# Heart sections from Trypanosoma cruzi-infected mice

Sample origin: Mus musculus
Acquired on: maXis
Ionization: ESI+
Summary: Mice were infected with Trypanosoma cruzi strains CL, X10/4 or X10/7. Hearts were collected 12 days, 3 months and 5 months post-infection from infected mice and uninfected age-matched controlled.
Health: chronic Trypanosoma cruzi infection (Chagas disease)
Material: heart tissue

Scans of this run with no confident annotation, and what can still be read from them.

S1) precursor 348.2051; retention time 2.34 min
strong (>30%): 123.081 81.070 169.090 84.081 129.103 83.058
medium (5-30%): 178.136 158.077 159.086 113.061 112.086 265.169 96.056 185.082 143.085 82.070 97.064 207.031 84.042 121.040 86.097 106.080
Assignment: Low-mass fragments fit 129.103 C6H13N2O+, 123.081 C8H11O+, 113.061 C6H9O2+, 86.097 C5H12N+, 84.081 C5H10N+, 81.070 C6H9+. Formula: undetermined. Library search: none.

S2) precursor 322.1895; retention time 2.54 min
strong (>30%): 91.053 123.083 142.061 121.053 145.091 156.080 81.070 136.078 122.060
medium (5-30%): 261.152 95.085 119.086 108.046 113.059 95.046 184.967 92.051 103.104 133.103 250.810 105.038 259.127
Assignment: [M+Na]+ of C18H25N3O; best candidate, uncertain: enazadrem, Cc1nc(NCCCCCCc2ccccc2)nc(C)c1O. Some main peaks are unassigned, so the spectrum may be mixed.

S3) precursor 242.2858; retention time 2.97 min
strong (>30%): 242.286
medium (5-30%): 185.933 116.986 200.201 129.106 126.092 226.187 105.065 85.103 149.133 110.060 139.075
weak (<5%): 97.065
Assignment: Ion formula C16H36N+; adduct and structure open. This scan alone may not settle the call.

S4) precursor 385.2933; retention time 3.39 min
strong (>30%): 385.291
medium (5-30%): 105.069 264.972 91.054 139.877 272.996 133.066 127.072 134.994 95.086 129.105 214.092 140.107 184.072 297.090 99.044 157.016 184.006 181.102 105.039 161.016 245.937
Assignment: Low-mass fragments fit 95.086 C7H11+, 91.054 C7H7+. Formula: undetermined. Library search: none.

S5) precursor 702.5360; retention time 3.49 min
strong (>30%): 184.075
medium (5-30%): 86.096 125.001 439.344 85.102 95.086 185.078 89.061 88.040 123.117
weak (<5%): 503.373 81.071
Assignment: Low-mass fragments fit 123.117 C9H15+, 95.086 C7H11+, 89.061 C4H9O2+, 88.040 C3H6NO2+, 86.096 C5H12N+, 85.102 C6H13+. Formula: undetermined. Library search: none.

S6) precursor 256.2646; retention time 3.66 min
strong (>30%): 256.265 [C16H34NO+ precursor]
medium (5-30%): 88.077 [C4H10NO+] 102.092 [C5H12NO+]
weak (<5%): 172.170 [C10H22NO+ loss of C6H12] 81.071 [C6H9+] 86.062 100.075 [C5H10NO+] 225.064 112.113 [C7H14N+] 240.167 144.009 145.102 97.101 [C7H13+] 146.086 79.050 116.109 254.248 115.967 133.104 83.085 [C6H11+] 144.140 85.100 [C6H13+]
Assignment: Ion C16H34NO+, likely [M+H]+ of C16H33NO; structure open.

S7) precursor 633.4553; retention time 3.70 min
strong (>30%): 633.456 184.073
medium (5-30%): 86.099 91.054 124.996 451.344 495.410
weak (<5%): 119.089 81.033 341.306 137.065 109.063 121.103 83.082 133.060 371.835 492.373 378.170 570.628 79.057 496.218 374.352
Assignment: Low-mass fragments fit 91.054 C7H7+. Formula: undetermined. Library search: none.

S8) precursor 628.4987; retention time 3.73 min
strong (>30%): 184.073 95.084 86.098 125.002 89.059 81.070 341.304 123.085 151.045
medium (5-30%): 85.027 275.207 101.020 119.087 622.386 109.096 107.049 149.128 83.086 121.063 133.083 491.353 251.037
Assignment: Low-mass fragments fit 149.128 C6H17N2O2+, 89.059 C4H9O2+, 83.086 C6H11+, 81.070 C6H9+. Formula: undetermined. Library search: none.

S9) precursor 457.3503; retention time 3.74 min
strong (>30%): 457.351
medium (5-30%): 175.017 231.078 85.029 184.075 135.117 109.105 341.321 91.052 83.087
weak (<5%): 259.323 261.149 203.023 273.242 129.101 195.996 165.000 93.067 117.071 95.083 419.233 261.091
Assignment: Low-mass fragments fit 135.117 C10H15+, 117.071 C9H9+, 85.029 C4H5O2+. Formula: undetermined. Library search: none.

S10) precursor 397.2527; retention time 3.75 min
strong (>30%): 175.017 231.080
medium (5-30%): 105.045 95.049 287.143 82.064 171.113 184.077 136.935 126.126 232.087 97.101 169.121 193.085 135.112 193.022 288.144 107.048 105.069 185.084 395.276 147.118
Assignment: Low-mass fragments fit 135.112 C5H15N2O2+, 105.045 C6H5N2+, 97.101 C7H13+. Tentative formulas, best first: C21H37N2O3S+ (72% of fragment height). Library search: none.

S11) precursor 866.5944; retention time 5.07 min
strong (>30%): 184.075 [C5H15NO4P+]
medium (5-30%): 86.097 [C5H12N+] 125.001 [C2H6O4P+] 185.077
Assignment: A weak lead: PC 40:6;O2, C48H84NO10P, [M+H]+.

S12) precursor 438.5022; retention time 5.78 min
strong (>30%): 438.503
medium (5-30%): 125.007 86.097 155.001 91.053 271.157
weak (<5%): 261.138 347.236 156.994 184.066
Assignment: Ion formula probably C30H64N+. This scan alone may not settle the call.

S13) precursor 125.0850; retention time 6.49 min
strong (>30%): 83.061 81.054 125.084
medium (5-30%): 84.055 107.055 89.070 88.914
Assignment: Formula: undetermined. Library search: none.

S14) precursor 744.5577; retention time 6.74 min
strong (>30%): 184.075 [C5H15NO4P+]
medium (5-30%): 603.540 [C39H71O4+] 125.000 [C2H6O4P+] 86.096 [C5H12N+] 95.086 [C7H11+] 81.069 604.537 91.055 [C7H7+] 105.067 93.071 [C7H9+] 98.984 [H4O4P+] 185.074 385.272 [C18H42O6P+] 308.299 85.101 [C6H13+] 79.055 [C6H7+] 310.310 [C20H40NO+]
weak (<5%): 505.332 [C26H50O7P+] 341.308
Assignment: Ion formula probably C41H79NO8P+.

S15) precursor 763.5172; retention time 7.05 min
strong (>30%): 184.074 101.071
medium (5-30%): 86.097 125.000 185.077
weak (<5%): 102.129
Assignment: Low-mass fragments fit 101.071 C4H9N2O+, 86.097 C5H12N+. Formula: undetermined. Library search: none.

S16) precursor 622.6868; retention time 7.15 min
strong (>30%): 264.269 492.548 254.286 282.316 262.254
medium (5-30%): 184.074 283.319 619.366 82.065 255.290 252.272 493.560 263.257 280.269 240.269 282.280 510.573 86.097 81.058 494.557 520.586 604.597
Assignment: Ion formula C42H88NO+; adduct and structure open. This scan alone may not settle the call.

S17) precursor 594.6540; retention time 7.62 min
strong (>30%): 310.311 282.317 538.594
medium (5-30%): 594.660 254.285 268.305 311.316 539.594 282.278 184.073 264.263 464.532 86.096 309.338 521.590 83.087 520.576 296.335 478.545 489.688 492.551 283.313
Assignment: Ion formula probably C40H84NO+.

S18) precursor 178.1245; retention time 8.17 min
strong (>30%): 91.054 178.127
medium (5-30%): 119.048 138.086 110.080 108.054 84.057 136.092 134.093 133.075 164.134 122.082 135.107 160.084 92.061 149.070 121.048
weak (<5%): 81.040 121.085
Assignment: Low-mass fragments fit 91.054 C7H7+. Formula: undetermined. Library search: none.

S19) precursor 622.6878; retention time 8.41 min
strong (>30%): 282.317 [C19H40N+] 254.284 [C17H36N+] 492.548 [C34H70N+]
medium (5-30%): 283.319 619.363 268.303 494.561 493.554 620.373 240.270 [C16H34N+] 619.443 520.589 296.335 622.686 [C42H88NO+ precursor] 255.292 573.390 85.101 [C6H13+] 496.559
weak (<5%): 93.072 176.056 95.084 139.068
Assignment: Ion formula C42H88NO+; adduct and structure open. This scan alone may not settle the call.

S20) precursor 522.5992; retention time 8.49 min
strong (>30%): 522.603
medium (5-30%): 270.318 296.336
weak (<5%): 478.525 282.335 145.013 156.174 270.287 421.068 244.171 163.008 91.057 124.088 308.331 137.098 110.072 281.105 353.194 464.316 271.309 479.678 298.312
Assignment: Ion formula probably C36H76N+.

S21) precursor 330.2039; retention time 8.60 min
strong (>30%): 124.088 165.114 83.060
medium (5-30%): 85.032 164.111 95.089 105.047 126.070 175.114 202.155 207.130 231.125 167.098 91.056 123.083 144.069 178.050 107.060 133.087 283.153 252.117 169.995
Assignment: Low-mass fragments fit 107.060 C6H7N2+, 83.060 C4H7N2+. Formula: undetermined. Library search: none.

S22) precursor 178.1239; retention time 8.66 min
strong (>30%): 91.054 [C7H7+ loss of C4H9NO] 119.050 [C8H7O+ loss of C3H9N]
medium (5-30%): 178.122 [C11H16NO+ precursor] 97.078 135.084 120.049 121.088 [C8H11N+•] 110.070 120.078 108.066 136.054 163.036
weak (<5%): 95.059
Assignment: Ion formula C11H16NO+; adduct and structure open. This scan alone may not settle the call.
Structure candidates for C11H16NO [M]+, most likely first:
- (2-formylphenyl)methyl-trimethylazanium, C[N+](C)(C)Cc1ccccc1C=O 0.34
- (4-formylphenyl)methyl-trimethylazanium, C[N+](C)(C)Cc1ccc(C=O)cc1 0.22
- trimethyl-(2-oxo-1-phenylethyl)azanium, C[N+](C)(C)C(C=O)c1ccccc1 0.05
- trimethyl(phenacyl)azanium, C[N+](C)(C)CC(=O)c1ccccc1 0.04
- not listed 0.35
